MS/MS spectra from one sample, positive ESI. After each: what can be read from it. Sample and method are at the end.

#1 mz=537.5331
282.2783:100[C18H36NO+] 299.3062:50[C18H39N2O+] 537.5310:38[C34H69N2O2+ precursor] 281.2912:21 283.2823:19 300.3146:9 284.2854:6
Annotation: Tentatively N-[2-(hexadecanoylamino)ethyl]hexadecanamide, CCCCCCCCCCCCCCCC(=O)NCCNC(=O)CCCCCCCCCCCCCCC or a related isomer (C34H68N2O2, [M+H]+). Likely class: Fatty Acyls. Retention 7.5 min.
Ranked candidates for C34H68N2O2 [M+H]+: N-[2-(hexadecanoylamino)ethyl]hexadecanamide, CCCCCCCCCCCCCCCC(=O)NCCNC(=O)CCCCCCCCCCCCCCC 0.66; other 0.34

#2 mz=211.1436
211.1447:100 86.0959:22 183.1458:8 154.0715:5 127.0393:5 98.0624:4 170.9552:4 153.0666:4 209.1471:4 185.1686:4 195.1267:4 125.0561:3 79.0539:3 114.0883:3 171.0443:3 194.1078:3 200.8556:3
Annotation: C11H19N2O2+; most likely C11H18N2O2 as [M+H]+. No structure assigned. Retention 7.5 min.

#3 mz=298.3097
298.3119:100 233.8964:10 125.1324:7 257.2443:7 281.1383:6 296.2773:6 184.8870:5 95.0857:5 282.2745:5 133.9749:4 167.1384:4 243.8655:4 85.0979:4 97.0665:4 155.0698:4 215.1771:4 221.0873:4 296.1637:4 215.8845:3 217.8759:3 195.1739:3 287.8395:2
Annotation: Ion formula probably C19H40NO+. Retention 7.5 min.

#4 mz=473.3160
417.2568:100[C25H38O3P+ loss of C4H8] 473.3177:75[C29H46O3P+ precursor] 361.1895:50 249.0674:45[C13H14O3P+] 305.1315:42[C17H22O3P+ loss of C12H24] 418.2588:39 362.1990:19[C21H31O3P+•] 173.0382:5 151.0789:5 249.1088:4 250.0621:4 84.0445:4 260.9677:4
Annotation: C29H46O3P+; most likely C29H45O3P as [M+H]+. No structure assigned. Likely class: Benzene and substituted derivatives. Retention 7.6 min.
Ranked candidates for C29H45O3P [M+H]+: CC(C)(C)c1ccc(OP(C)(=O)Oc2ccc(C(C)(C)C)cc2C(C)(C)C)c(C(C)(C)C)c1 0.25; bis(2,4-ditert-butylphenyl) methyl phosphite, COP(Oc1ccc(C(C)(C)C)cc1C(C)(C)C)Oc1ccc(C(C)(C)C)cc1C(C)(C)C 0.14; Cc1cc(C(C)(C)C)c(OP(O)Oc2ccc(C(C)(C)C)cc2C(C)(C)C)c(C(C)(C)C)c1 0.11; other 0.50

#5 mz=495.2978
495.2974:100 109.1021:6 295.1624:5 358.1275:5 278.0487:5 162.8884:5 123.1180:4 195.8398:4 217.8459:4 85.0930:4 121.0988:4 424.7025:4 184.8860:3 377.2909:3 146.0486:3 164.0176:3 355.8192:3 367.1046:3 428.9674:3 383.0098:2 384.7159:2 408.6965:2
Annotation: The ion is C29H45NaO3P+. Another ion of the same compound would help confirm this. Retention 7.6 min.

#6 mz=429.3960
109.1015:100[C8H13+] 81.0720:11 393.3759:10 127.1112:10[C8H15O+] 99.1174:6[C7H15+]
Annotation: Ion formula probably C26H53O4+. Another ion of the same compound would help confirm this. Retention 7.7 min.

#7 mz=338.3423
338.3442:100[C22H44NO+ precursor] 321.3156:32[C22H41O+ loss of NH3] 83.0844:20[C6H11+] 128.1067:14[C7H14NO+] 109.1021:11[C8H13+] 149.1300:11 111.1145:10 163.1477:9[C12H19+ loss of C10H25NO] 123.1205:8 303.3023:8[C22H39+ loss of H2O + NH3] 198.1896:7 97.1038:7 184.1682:6[C11H22NO+ loss of C11H22] 177.1600:6 296.2985:6 226.2174:6[C14H28NO+ loss of C8H16] 320.3254:6 125.1341:5 121.1000:5[C9H13+] 81.0720:5 114.0924:5[C6H12NO+] 241.2367:5
Annotation: Tentatively the lipid FA 22:1 amide (C22H43NO, [M+H]+). Retention 7.8 min.

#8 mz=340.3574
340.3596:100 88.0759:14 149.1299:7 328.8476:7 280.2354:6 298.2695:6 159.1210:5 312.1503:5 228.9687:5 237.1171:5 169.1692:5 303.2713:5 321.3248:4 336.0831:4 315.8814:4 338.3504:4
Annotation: Ion formula probably C22H46NO+. This scan alone may not settle the call. Retention 8.0 min.

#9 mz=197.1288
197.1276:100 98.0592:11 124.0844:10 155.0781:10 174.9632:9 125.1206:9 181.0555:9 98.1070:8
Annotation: Ion formula probably C10H17N2O2+. Retention 8.5 min.

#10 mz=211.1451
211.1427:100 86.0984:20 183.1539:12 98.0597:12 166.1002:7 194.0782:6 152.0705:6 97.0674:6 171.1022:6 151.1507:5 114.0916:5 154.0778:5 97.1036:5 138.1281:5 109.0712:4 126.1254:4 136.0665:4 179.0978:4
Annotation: The ion is C11H19N2O2+. Retention 8.6 min.

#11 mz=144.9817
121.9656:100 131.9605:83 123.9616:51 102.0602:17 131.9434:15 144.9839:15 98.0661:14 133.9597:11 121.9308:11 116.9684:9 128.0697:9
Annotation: Likely inorganic or metal-containing ion. Retention 8.6 min.

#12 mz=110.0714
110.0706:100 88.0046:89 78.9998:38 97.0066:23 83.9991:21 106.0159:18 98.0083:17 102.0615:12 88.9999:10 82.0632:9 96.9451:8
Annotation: The ion is C5H8N3+. This scan alone may not settle the call. Some main peaks are unassigned, so the spectrum may be mixed. Retention 8.8 min.

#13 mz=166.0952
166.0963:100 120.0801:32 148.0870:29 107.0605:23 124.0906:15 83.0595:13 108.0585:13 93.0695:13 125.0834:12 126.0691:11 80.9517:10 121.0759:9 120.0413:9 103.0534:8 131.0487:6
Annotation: Fragments with one fitting formula: 93.0695 C7H9+. No formula scored well. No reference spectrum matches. Retention 8.9 min.

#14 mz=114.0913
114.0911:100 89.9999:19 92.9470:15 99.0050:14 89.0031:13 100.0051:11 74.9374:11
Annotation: The ion is C6H12NO+. This scan alone may not settle the call. Retention 9.0 min.

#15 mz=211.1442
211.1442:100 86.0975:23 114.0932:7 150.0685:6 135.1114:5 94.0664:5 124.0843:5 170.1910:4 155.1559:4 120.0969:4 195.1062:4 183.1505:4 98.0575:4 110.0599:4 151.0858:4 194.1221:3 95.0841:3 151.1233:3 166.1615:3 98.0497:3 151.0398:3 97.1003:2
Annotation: C11H19N2O2+; most likely C11H18N2O2 as [M+H]+. No structure assigned. Retention 9.1 min.

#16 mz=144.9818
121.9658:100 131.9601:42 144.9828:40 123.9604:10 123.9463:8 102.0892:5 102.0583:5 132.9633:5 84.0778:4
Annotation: Likely inorganic or metal-containing ion. Retention 9.2 min.

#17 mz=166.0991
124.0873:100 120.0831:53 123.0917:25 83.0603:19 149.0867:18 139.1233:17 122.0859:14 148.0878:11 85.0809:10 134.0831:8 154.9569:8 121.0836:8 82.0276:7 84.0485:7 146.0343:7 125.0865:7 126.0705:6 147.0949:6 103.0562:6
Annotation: Precursor loses H2O to 148.0878. Fragments with one fitting formula: 123.0917 C7H11N2+, 83.0603 C4H7N2+. No formula scored well. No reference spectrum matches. Retention 9.6 min.

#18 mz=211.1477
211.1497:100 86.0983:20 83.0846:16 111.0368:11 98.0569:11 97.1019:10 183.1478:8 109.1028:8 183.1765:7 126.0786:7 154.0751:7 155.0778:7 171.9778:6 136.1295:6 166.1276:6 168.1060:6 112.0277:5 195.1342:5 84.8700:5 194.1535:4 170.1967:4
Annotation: Fragments with one fitting formula: 97.1019 C7H13+. No formula scored well. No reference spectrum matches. Retention 9.7 min.

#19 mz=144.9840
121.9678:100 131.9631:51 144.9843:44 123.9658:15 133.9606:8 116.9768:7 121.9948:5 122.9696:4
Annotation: Ion formula probably C5H2N2NaS+. This scan alone may not settle the call. Some main peaks are unassigned, so the spectrum may be mixed. Retention 9.8 min.

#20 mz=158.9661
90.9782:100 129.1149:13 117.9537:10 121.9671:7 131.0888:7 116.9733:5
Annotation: Likely inorganic or metal-containing ion. Retention 9.9 min.

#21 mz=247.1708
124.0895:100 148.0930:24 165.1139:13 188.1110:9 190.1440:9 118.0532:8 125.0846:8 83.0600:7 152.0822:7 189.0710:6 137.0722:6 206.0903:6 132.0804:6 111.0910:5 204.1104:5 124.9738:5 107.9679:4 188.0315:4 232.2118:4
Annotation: Ion formula probably C16H23O2+. This scan alone may not settle the call. Retention 9.9 min.

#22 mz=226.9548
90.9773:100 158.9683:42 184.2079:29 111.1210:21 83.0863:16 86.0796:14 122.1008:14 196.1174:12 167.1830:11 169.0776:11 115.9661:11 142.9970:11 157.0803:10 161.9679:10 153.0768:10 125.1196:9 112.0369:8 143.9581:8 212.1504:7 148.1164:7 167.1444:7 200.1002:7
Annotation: Ion formula probably C4H5Cl2N4OS+. This scan alone may not settle the call. Some main peaks are unassigned, so the spectrum may be mixed. Retention 10.0 min.

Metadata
Source given for the study: Homo sapiens
MS platform: maXis
Strain: Bacteroides sp. 2 1 22
Medium: tryptic soy broth
Setting: anaerobic
Method: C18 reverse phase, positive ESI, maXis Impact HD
Material: culture supernatant
Extract: SPE, 100% methanol elution
Study: HMP cultures full set
Keywords: bacteria, cultures, gut
